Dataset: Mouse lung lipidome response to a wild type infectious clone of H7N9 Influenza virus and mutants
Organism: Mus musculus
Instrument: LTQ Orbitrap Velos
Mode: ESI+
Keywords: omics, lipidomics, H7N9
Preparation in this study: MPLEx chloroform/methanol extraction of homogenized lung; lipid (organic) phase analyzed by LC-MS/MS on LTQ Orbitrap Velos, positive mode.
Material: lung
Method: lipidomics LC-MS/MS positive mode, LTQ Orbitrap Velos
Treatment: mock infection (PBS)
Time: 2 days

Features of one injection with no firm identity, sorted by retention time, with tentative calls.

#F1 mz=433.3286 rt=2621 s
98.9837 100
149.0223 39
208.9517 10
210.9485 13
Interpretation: Best ion formula, uncertain: C27H45O4+. Some main peaks are unassigned, so the spectrum may be mixed.

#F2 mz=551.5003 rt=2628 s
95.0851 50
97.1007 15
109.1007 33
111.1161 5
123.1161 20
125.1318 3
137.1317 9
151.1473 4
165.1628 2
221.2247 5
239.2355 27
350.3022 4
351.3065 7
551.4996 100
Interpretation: Composition C35H67O4+; not identified further. Class: Glycerolipids. (p = 1.00).
Peaks:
95.0851: C7H11+
97.1007: C7H13+
109.1007: C8H13+
111.1161: C8H15+
123.1161: C9H15+
125.1318: C9H17+
137.1317: C10H17+
151.1473: C11H19+
165.1628: C12H21+
221.2247: C16H29+
239.2355: C16H31O+
551.4996: C35H67O4+ precursor

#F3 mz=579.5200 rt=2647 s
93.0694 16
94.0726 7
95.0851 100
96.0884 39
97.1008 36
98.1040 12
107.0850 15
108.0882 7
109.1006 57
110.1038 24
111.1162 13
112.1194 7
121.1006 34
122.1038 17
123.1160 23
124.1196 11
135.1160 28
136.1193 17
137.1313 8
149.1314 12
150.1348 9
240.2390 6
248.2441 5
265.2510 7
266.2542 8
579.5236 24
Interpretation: Fragments with one fitting formula: 149.1314 C11H17+, 137.1313 C10H17+, 135.1160 C10H15+, 123.1160 C9H15+, 121.1006 C9H13+, 111.1162 C8H15+, 109.1006 C8H13+, 107.0850 C8H11+, 97.1008 C7H13+, 95.0851 C7H11+, 93.0694 C7H9+.

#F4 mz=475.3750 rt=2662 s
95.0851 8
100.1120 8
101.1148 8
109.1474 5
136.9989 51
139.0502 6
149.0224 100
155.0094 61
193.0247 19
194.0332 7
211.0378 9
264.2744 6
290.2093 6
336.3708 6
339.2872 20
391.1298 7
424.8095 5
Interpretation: Best ion formula, uncertain: C30H51O4+.

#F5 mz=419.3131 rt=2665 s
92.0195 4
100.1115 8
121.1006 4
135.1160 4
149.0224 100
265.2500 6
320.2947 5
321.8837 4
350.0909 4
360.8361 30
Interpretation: Ion C26H43O4+, likely [M+H]+ of C26H42O4; structure open. Class: Benzene and substituted derivatives. (p = 0.71).
Peaks:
121.1006: C9H13+
135.1160: C10H15+
149.0224: C8H5O3+

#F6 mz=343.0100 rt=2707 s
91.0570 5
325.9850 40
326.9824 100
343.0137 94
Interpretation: Reads as inorganic or metal-containing ion. (p = 0.80)

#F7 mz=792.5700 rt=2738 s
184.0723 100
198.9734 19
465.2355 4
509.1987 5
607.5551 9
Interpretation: Ion C42H83NO10P+, likely [M+H]+ of C42H82NO10P; structure open. Class: Glycerophospholipids. (p = 0.77).
Peaks:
184.0723: C5H15NO4P+

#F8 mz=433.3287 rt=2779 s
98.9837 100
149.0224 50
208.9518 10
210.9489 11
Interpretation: Best ion formula, uncertain: C27H45O4+. Some main peaks are unassigned, so the spectrum may be mixed.

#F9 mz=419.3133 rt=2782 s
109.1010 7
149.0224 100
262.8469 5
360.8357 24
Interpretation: Ion C26H43O4+, likely [M+H]+ of C26H42O4; structure open. (p = 0.85).
Ranked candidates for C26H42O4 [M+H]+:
Diisononyl phthalate, CC(C)CCCCCCOC(=O)c1ccccc1C(=O)OCCCCCCC(C)C (0.30)
Octyl decyl phthalate, CCCCCCCCCCOC(=O)c1ccccc1C(=O)OCCCCCCCC (0.04)
other (0.66)
Peaks:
109.1010: C8H13+
149.0224: C8H5O3+

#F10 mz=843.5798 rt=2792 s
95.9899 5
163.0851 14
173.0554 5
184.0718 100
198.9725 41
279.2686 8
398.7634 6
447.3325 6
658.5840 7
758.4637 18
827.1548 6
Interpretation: A weak lead: PS 39:4, C45H80NO10P, [M+NH4]+. (p = 0.61).
Peaks:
163.0851: C9H11N2O+
184.0718: C5H15NO4P+
447.3325: C23H48N2O4P+
658.5840: C39H81NO4P+ (loss of C6H3NO6)

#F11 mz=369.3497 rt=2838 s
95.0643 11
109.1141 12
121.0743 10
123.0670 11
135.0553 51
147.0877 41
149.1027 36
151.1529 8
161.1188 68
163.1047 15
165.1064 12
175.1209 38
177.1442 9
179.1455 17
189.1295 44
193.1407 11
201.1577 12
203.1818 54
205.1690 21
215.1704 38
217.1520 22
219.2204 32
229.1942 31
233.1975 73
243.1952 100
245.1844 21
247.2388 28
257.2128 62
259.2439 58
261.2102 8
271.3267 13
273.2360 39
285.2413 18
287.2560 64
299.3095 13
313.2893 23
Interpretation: Composition C27H45+; not identified further. This scan alone may not settle the call. Some main peaks are unassigned, so the spectrum may be mixed.

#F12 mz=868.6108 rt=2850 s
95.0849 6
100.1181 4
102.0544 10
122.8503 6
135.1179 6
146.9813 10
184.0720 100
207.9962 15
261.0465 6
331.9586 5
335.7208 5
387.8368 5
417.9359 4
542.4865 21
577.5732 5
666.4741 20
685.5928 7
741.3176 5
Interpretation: Fragments with one fitting formula: 102.0544 C4H8NO2+, 95.0849 C7H11+.

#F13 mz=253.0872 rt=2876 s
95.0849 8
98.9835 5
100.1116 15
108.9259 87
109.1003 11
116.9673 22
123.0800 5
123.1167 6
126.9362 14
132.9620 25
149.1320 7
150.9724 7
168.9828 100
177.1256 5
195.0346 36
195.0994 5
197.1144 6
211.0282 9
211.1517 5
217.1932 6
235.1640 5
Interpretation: Fragments with one fitting formula: 149.1320 C11H17+, 123.1167 C9H15+, 123.0800 C8H11O+, 109.1003 C8H13+, 95.0849 C7H11+.

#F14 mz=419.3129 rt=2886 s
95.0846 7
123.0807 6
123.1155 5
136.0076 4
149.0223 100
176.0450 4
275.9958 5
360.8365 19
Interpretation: Ion C26H43O4+, likely [M+H]+ of C26H42O4; structure open. Class: Benzene and substituted derivatives. This scan alone may not settle the call. (p = 0.70).
Ranked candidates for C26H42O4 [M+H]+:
Diisononyl phthalate, CC(C)CCCCCCOC(=O)c1ccccc1C(=O)OCCCCCCC(C)C (0.24)
Octyl decyl phthalate, CCCCCCCCCCOC(=O)c1ccccc1C(=O)OCCCCCCCC (0.04)
Dinonyl phthalate, CCCCCCCCCOC(=O)c1ccccc1C(=O)OCCCCCCCCC (0.03)
other (0.69)
Peaks:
95.0846: C7H11+
123.0807: C8H11O+
123.1155: C9H15+
149.0223: C8H5O3+

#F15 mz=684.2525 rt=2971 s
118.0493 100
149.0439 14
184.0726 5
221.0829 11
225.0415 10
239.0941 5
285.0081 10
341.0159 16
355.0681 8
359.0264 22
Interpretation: Reads as siloxane background ion. (p = 0.95)

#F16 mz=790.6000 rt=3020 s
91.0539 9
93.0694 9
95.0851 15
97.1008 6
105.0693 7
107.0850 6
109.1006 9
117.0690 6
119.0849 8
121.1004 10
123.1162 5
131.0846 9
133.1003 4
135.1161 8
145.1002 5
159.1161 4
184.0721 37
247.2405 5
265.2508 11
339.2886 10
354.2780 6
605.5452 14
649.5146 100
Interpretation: Fragments with one fitting formula: 135.1161 C10H15+, 131.0846 C10H11+, 121.1004 C9H13+, 119.0849 C9H11+, 117.0690 C9H9+, 109.1006 C8H13+, 107.0850 C8H11+, 105.0693 C8H9+, 97.1008 C7H13+, 95.0851 C7H11+, 93.0694 C7H9+, 91.0539 C7H7+.
